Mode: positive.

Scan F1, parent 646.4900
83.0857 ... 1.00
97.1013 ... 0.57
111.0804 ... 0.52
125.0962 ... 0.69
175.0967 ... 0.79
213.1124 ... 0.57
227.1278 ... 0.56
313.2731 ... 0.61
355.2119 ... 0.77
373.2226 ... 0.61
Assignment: Ion formula probably C35H68NO9+. Retention 5.9 min.
Fragment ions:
m/z 83.0857 C6H11+
m/z 97.1013 C7H13+
m/z 111.0804 C7H11O+
m/z 175.0967 C8H15O4+
m/z 213.1124 C11H17O4+
m/z 227.1278 C12H19O4+
m/z 313.2731 C19H37O3+
m/z 355.2119 C19H31O6+
m/z 373.2226 C19H33O7+

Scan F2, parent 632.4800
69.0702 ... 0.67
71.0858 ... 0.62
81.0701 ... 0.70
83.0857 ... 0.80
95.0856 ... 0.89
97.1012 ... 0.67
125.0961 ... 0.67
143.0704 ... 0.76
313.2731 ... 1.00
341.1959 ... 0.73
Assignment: By mass alone: 143.0704 C7H11O3+, 97.1012 C7H13+, 95.0856 C7H11+, 83.0857 C6H11+, 81.0701 C6H9+, 71.0858 C5H11+, 69.0702 C5H9+. No formula scored well. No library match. Retention 5.9 min.

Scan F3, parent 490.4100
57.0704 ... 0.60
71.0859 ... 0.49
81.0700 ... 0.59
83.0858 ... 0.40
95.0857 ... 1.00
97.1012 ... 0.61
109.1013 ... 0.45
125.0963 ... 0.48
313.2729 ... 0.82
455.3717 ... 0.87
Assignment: Ion formula probably C27H56NO6+. Retention 5.8 min.
Fragment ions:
m/z 57.0704 C4H9+
m/z 71.0859 C5H11+
m/z 81.0700 C6H9+
m/z 83.0858 C6H11+
m/z 95.0857 C7H11+
m/z 97.1012 C7H13+
m/z 109.1013 C8H13+
m/z 313.2729 C19H37O3+ (loss of C8H19NO3)
m/z 455.3717 C27H51O5+ (loss of H2O + NH3)

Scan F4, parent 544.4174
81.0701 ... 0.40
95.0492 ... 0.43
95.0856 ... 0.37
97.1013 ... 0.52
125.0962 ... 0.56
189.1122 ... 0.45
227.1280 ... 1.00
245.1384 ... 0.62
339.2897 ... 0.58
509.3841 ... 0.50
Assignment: Ion formula probably C30H58NO7+. Retention 5.8 min.
Fragment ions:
m/z 81.0701 C6H9+
m/z 95.0492 C6H7O+
m/z 95.0856 C7H11+
m/z 97.1013 C7H13+
m/z 189.1122 C9H17O4+
m/z 227.1280 C12H19O4+
m/z 245.1384 C12H21O5+
m/z 339.2897 C21H39O3+
m/z 509.3841 C30H53O6+ (loss of H2O + NH3)

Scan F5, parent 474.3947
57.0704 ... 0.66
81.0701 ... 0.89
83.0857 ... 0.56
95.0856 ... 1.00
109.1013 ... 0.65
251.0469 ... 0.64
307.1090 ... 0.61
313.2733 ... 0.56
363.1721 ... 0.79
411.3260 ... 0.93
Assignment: Likely formula C30H48O3 ([M+NH4]+, ion C30H52NO3+). Retention 5.8 min.
Chance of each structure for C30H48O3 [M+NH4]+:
Ursolic acid, CC1CCC2(C(=O)O)CCC3(C)C(=CCC4C5(C)CCC(O)C(C)(C)C5CCC43C)C2C1C 0.06
Oleanolic acid, CC1(C)CCC2(C(=O)O)CCC3(C)C(=CCC4C5(C)CCC(O)C(C)(C)C5CCC43C)C2C1 0.04
Maprounic acid, CC1(C)CCC2(C(=O)O)CC=C3C(C)(CCC4C3(C)CCC3C(C)(C)C(O)CCC43C)C2C1 0.03
Katonic acid, CC1(C(=O)O)CCC2(C)CCC3(C)C(=CCC4C5(C)CCC(O)C(C)(C)C5CCC43C)C2C1 0.03
Bryonolic acid, CC1(C(=O)O)CCC2(C)CCC3(C)C4=C(CCC3(C)C2C1)C1(C)CCC(O)C(C)(C)C1CC4 0.03
other 0.81
Fragment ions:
m/z 57.0704 C4H9+
m/z 81.0701 C6H9+
m/z 83.0857 C6H11+
m/z 95.0856 C7H11+
m/z 109.1013 C8H13+
m/z 313.2733 C19H37O3+ (loss of C11H15N)
m/z 411.3260 C28H43O2+ (loss of C2H9NO)

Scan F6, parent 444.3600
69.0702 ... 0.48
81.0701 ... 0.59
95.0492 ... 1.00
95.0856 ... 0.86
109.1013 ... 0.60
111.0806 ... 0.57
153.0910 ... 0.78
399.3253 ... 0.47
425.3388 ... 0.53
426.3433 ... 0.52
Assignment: By mass alone: 111.0806 C7H11O+, 109.1013 C8H13+, 95.0856 C7H11+, 95.0492 C6H7O+, 81.0701 C6H9+, 69.0702 C5H9+. Formula candidates: C25H51NO3P+ (90% of fragment height). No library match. Retention 5.9 min.

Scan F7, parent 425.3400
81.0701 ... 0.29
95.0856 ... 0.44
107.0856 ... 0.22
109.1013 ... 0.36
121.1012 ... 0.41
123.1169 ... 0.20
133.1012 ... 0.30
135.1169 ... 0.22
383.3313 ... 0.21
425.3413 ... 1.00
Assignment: Composition C29H45O2+; not identified further. This scan alone may not settle the call. Retention 5.8 min.
Fragment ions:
m/z 81.0701 C6H9+
m/z 95.0856 C7H11+
m/z 107.0856 C8H11+
m/z 109.1013 C8H13+
m/z 123.1169 C9H15+
m/z 135.1169 C10H15+
m/z 383.3313 C27H43O+ (loss of C2H2O)
m/z 425.3413 precursor

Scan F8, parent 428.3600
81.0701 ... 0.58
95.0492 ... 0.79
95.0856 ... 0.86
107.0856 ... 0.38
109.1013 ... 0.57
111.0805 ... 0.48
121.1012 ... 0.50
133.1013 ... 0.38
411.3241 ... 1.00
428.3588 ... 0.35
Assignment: Ion formula probably C29H47O2+. What was isolated is the M+1 isotope of that ion. Retention 5.8 min.

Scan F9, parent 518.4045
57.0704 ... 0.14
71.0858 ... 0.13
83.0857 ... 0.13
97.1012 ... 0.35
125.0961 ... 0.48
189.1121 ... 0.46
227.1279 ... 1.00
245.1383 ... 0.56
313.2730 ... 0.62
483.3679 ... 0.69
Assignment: Ion formula probably C28H56NO7+. Retention 5.8 min.
Fragment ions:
m/z 57.0704 C4H9+
m/z 71.0858 C5H11+
m/z 83.0857 C6H11+
m/z 97.1012 C7H13+
m/z 189.1121 C9H17O4+
m/z 227.1279 C12H19O4+
m/z 245.1383 C12H21O5+
m/z 313.2730 C19H37O3+
m/z 483.3679 C28H51O6+ (loss of H2O + NH3)

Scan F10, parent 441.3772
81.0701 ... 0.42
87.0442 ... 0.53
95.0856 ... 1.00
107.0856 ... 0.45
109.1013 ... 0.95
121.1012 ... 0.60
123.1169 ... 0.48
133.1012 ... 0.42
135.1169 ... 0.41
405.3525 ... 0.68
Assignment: By mass alone: 135.1169 C10H15+, 123.1169 C9H15+, 109.1013 C8H13+, 107.0856 C8H11+, 95.0856 C7H11+, 87.0442 C4H7O2+, 81.0701 C6H9+. No formula scored well. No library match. Retention 5.9 min.

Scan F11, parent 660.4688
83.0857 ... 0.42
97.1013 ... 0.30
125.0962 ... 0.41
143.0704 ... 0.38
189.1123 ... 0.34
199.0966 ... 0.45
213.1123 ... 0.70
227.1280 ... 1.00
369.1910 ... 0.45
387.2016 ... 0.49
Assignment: Ion formula probably C35H66NO10+. Retention 5.8 min.
Fragment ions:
m/z 83.0857 C6H11+
m/z 97.1013 C7H13+
m/z 143.0704 C7H11O3+
m/z 189.1123 C9H17O4+
m/z 199.0966 C10H15O4+
m/z 213.1123 C11H17O4+
m/z 227.1280 C12H19O4+
m/z 387.2016 C19H31O8+

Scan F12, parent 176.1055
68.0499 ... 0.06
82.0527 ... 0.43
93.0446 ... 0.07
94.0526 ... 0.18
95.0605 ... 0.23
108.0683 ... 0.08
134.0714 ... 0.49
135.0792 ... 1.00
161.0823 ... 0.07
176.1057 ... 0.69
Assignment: By mass alone: 68.0499 C4H6N+. No formula scored well. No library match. Retention 5.9 min.

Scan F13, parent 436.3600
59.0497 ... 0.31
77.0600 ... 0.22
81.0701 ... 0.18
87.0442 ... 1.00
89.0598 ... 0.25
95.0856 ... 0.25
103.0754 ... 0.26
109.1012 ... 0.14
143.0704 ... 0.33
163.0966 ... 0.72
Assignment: By mass alone: 143.0704 C7H11O3+, 109.1012 C8H13+, 95.0856 C7H11+, 89.0598 C4H9O2+, 87.0442 C4H7O2+, 81.0701 C6H9+, 77.0600 C3H9O2+, 59.0497 C3H7O+. Often a marker: 89.0598 (polyethylene glycol unit); isomers are possible. No formula scored well. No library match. Retention 5.8 min.

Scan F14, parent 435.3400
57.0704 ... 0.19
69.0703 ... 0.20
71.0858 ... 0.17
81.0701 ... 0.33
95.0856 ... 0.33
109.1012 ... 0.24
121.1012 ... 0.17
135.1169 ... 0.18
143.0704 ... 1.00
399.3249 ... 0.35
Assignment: By mass alone: 143.0704 C7H11O3+, 135.1169 C10H15+, 109.1012 C8H13+, 95.0856 C7H11+, 81.0701 C6H9+, 71.0858 C5H11+, 69.0703 C5H9+, 57.0704 C4H9+. No formula scored well. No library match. Retention 5.8 min.

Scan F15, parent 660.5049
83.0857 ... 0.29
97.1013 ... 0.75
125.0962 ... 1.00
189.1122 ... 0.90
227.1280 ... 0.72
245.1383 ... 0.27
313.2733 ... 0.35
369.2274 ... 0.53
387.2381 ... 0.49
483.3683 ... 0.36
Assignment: Ion formula probably C36H70NO9+. Retention 6.0 min.
Fragment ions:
m/z 83.0857 C6H11+
m/z 97.1013 C7H13+
m/z 189.1122 C9H17O4+
m/z 227.1280 C12H19O4+
m/z 245.1383 C12H21O5+
m/z 313.2733 C19H37O3+
m/z 387.2381 C20H35O7+
m/z 483.3683 C28H51O6+ (loss of C8H19NO3)

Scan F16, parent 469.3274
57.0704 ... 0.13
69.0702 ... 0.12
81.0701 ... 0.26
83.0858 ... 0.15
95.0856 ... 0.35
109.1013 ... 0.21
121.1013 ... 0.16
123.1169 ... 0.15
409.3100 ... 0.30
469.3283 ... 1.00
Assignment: Likely formula C28H46O4 ([M+Na]+, ion C28H46NaO4+). Retention 5.8 min.
Fragment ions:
m/z 57.0704 C4H9+
m/z 69.0702 C5H9+
m/z 81.0701 C6H9+
m/z 83.0858 C6H11+
m/z 95.0856 C7H11+
m/z 109.1013 C8H13+
m/z 123.1169 C9H15+
m/z 469.3283 precursor

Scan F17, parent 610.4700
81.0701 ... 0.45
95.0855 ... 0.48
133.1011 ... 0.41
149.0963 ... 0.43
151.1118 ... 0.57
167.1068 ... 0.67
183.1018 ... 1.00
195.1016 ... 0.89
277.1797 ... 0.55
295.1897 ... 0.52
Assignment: Ion formula probably C35H64NO7+. Retention 5.8 min.
Chance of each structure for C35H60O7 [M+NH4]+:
CCCCCCCCCCCCC(O)C1CCC(C(O)CCCCC(=O)CC2CCCC(CC3=CC(C)OC3=O)O2)O1 0.20
CCCCCCCCC(O)C1CCC(C2CCC(C(O)CCCCC(=O)CCCCCCCC3=CC(C)OC3=O)O2)O1 0.05
other 0.75
Fragment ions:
m/z 81.0701 C6H9+
m/z 95.0855 C7H11+
m/z 149.0963 C10H13O+
m/z 151.1118 C10H15O+
m/z 167.1068 C10H15O2+
m/z 183.1018 C10H15O3+
m/z 195.1016 C11H15O3+
m/z 277.1797 C17H25O3+
m/z 295.1897 C17H27O4+

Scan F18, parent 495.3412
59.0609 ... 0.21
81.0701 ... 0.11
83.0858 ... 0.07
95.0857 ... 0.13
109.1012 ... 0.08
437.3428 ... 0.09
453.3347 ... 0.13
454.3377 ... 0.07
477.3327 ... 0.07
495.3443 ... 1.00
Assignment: Ion formula probably C30H48NaO4+. This ion alone may not settle the call. Retention 5.9 min.
Fragment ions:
m/z 81.0701 C6H9+
m/z 83.0858 C6H11+
m/z 95.0857 C7H11+
m/z 109.1012 C8H13+
m/z 437.3428 C30H45O2+ (loss of H3NaO2)
m/z 453.3347 C28H46NaO3+ (loss of C2H2O)
m/z 477.3327 C30H46NaO3+ (loss of H2O)
m/z 495.3443 precursor

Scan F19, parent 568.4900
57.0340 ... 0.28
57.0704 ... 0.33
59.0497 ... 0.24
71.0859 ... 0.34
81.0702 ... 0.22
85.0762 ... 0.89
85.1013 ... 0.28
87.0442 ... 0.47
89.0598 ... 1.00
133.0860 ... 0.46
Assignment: By mass alone: 89.0598 C4H9O2+, 87.0442 C4H7O2+, 85.1013 C6H13+, 85.0762 C4H9N2+, 81.0702 C6H9+, 71.0859 C5H11+, 59.0497 C3H7O+, 57.0704 C4H9+, 57.0340 C3H5O+. Often a marker: 89.0598 (polyethylene glycol unit); isomers are possible. No formula scored well. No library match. Retention 5.9 min.

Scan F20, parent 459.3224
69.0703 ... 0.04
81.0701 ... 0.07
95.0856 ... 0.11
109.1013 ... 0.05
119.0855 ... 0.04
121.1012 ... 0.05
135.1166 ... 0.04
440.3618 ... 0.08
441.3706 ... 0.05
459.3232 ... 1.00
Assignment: Ion formula probably C30H44NaO2+. This ion alone may not settle the call. Retention 6.0 min.
Fragment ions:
m/z 69.0703 C5H9+
m/z 81.0701 C6H9+
m/z 95.0856 C7H11+
m/z 109.1013 C8H13+
m/z 119.0855 C9H11+
m/z 135.1166 C10H15+
m/z 459.3232 precursor

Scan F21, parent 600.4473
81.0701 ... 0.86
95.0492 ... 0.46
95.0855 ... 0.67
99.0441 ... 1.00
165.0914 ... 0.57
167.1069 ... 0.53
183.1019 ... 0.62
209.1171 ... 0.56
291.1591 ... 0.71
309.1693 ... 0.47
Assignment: Ion formula probably C33H62NO8+. Retention 5.8 min.
Fragment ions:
m/z 81.0701 C6H9+
m/z 95.0492 C6H7O+
m/z 95.0855 C7H11+
m/z 99.0441 C5H7O2+
m/z 165.0914 C10H13O2+
m/z 167.1069 C10H15O2+
m/z 183.1019 C10H15O3+
m/z 209.1171 C12H17O3+
m/z 291.1591 C17H23O4+
m/z 309.1693 C17H25O5+

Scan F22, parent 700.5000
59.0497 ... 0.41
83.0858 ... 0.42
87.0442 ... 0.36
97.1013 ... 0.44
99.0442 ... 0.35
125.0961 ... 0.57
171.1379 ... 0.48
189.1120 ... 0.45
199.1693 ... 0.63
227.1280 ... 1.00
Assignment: Ion formula probably C38H70NO10+. Retention 5.8 min.
Fragment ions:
m/z 59.0497 C3H7O+
m/z 83.0858 C6H11+
m/z 87.0442 C4H7O2+
m/z 97.1013 C7H13+
m/z 99.0442 C5H7O2+
m/z 171.1379 C10H19O2+
m/z 189.1120 C9H17O4+
m/z 199.1693 C12H23O2+
m/z 227.1280 C12H19O4+

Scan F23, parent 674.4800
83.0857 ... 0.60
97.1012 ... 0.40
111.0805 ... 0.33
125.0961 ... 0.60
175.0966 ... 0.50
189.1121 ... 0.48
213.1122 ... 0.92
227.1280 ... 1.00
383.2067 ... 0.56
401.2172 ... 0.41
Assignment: Ion formula probably C36H68NO10+. Retention 5.8 min.
Fragment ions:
m/z 83.0857 C6H11+
m/z 97.1012 C7H13+
m/z 111.0805 C7H11O+
m/z 175.0966 C8H15O4+
m/z 189.1121 C9H17O4+
m/z 213.1122 C11H17O4+
m/z 227.1280 C12H19O4+
m/z 401.2172 C20H33O8+

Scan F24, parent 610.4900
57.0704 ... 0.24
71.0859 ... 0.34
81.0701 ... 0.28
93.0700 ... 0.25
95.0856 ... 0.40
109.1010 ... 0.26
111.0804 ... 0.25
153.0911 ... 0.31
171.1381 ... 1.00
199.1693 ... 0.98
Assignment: Ion formula probably C32H68NO9+. Retention 5.9 min.
Chance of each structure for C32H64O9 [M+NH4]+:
CCCCCCCCCC(=O)OCCOCCOCCOCCOCCOCCOCCOCCCCCCCC 0.29
CCCCCCCCCCOCCOCCOCCOCCOCCOCCOCCOC(=O)CCCCCCC 0.18
other 0.53
Fragment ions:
m/z 57.0704 C4H9+
m/z 71.0859 C5H11+
m/z 81.0701 C6H9+
m/z 93.0700 C7H9+
m/z 95.0856 C7H11+
m/z 109.1010 C8H13+
m/z 111.0804 C7H11O+
m/z 153.0911 C9H13O2+
m/z 171.1381 C10H19O2+
m/z 199.1693 C12H23O2+

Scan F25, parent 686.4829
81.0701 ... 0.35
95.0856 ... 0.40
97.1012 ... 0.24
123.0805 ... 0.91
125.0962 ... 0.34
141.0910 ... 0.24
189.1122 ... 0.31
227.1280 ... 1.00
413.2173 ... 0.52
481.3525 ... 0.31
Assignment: Ion formula probably C37H68NO10+. Retention 5.9 min.
Fragment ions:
m/z 81.0701 C6H9+
m/z 95.0856 C7H11+
m/z 97.1012 C7H13+
m/z 141.0910 C8H13O2+
m/z 189.1122 C9H17O4+
m/z 227.1280 C12H19O4+
m/z 413.2173 C21H33O8+
m/z 481.3525 C28H49O6+

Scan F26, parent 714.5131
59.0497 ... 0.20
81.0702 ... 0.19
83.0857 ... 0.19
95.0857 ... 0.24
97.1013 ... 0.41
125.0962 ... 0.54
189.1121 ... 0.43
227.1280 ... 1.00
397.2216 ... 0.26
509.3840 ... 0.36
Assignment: Ion formula probably C39H72NO10+. Retention 5.9 min.
Fragment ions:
m/z 59.0497 C3H7O+
m/z 81.0702 C6H9+
m/z 83.0857 C6H11+
m/z 95.0857 C7H11+
m/z 97.1013 C7H13+
m/z 189.1121 C9H17O4+
m/z 227.1280 C12H19O4+
m/z 397.2216 C21H33O7+
m/z 509.3840 C30H53O6+

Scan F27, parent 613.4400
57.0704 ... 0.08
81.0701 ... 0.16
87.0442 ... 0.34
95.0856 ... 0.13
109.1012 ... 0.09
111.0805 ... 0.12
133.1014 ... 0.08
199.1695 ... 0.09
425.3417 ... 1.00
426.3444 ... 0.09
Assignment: By mass alone: 111.0805 C7H11O+, 109.1012 C8H13+, 95.0856 C7H11+, 87.0442 C4H7O2+, 81.0701 C6H9+, 57.0704 C4H9+. No formula scored well. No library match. Retention 5.9 min.

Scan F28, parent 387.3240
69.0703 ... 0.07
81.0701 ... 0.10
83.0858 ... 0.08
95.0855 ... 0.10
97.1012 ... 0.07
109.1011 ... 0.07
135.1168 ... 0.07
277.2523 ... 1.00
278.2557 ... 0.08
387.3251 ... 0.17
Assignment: Formula candidates: C26H43O2+ (95% of fragment height). Under C26H43O2+: peaks explained: 277.2523 C19H33O+, 135.1168 C10H15+, 109.1011 C8H13+, 97.1012 C7H13+, 95.0855 C7H11+, 83.0858 C6H11+, 81.0701 C6H9+, 69.0703 C5H9+. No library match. Retention 5.9 min.

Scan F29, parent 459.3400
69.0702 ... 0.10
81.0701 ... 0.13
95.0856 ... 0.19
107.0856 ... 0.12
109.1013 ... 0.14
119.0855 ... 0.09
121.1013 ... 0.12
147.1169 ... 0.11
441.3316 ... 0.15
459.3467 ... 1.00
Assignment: Neutral losses: H2O to 441.3316. Formula candidates: C24H47N2O6+ (100% of fragment height); C28H47N2OS+ (100% of fragment height). The first would be C24H46N2O6 as [M+H]+. Under C24H47N2O6+: peaks explained: 441.3316 C24H45N2O5+, 147.1169 C11H15+, 119.0855 C9H11+, 109.1013 C8H13+, 107.0856 C8H11+, 95.0856 C7H11+, 81.0701 C6H9+, 69.0702 C5H9+. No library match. Retention 5.8 min.

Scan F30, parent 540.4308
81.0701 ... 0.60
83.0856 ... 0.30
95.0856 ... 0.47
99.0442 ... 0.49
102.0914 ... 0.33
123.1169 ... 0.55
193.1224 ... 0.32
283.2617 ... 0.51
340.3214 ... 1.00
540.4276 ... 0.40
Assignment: By mass alone: 123.1169 C9H15+, 102.0914 C5H12NO+, 99.0442 C5H7O2+, 95.0856 C7H11+, 83.0856 C6H11+, 81.0701 C6H9+. No formula scored well. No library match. Retention 5.8 min.

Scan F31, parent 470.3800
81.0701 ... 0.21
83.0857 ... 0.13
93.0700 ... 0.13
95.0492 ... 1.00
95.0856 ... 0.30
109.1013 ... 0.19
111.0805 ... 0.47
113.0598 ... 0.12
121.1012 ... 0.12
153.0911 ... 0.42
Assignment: By mass alone: 109.1013 C8H13+, 95.0856 C7H11+, 95.0492 C6H7O+, 93.0700 C7H9+, 83.0857 C6H11+, 81.0701 C6H9+. No formula scored well. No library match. Retention 5.8 min.

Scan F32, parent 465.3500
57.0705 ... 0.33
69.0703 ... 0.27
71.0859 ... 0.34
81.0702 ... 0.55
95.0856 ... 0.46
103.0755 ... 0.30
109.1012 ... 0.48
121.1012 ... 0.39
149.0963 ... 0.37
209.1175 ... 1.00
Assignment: By mass alone: 149.0963 C10H13O+, 109.1012 C8H13+, 103.0755 C5H11O2+, 95.0856 C7H11+, 81.0702 C6H9+, 71.0859 C5H11+, 69.0703 C5H9+, 57.0705 C4H9+. No formula scored well. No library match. Retention 5.9 min.

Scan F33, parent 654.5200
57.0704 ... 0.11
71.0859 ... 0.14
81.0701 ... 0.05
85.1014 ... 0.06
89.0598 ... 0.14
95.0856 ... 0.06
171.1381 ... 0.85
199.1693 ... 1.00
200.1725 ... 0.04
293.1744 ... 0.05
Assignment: By mass alone: 95.0856 C7H11+, 89.0598 C4H9O2+, 85.1014 C6H13+, 81.0701 C6H9+, 71.0859 C5H11+, 57.0704 C4H9+. Formula candidates: C40H68N3O4+ (94% of fragment height). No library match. Retention 5.9 min.

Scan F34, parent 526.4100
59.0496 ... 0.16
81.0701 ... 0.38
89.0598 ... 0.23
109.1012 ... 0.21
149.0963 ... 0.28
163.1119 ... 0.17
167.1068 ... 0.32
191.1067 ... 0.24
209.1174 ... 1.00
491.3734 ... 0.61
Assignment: Likely formula C30H52O6 ([M+NH4]+, ion C30H56NO6+). Retention 5.9 min.
Fragment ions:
m/z 59.0496 C3H7O+
m/z 81.0701 C6H9+
m/z 109.1012 C8H13+
m/z 149.0963 C10H13O+
m/z 163.1119 C11H15O+
m/z 167.1068 C10H15O2+
m/z 191.1067 C12H15O2+
m/z 209.1174 C12H17O3+
m/z 491.3734 C30H51O5+ (loss of H2O + NH3)

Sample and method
Species: Homo sapiens
Instrument: Q Exactive
Preparation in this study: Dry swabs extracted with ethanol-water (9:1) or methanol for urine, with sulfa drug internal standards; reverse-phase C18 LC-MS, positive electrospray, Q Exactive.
Sample: method: C18 positive ESI, Q Exactive; clinical group: healthy; material: anal region; extract: ethanol-water (9:1)
Dataset: Amerindians UrbanizationGradient
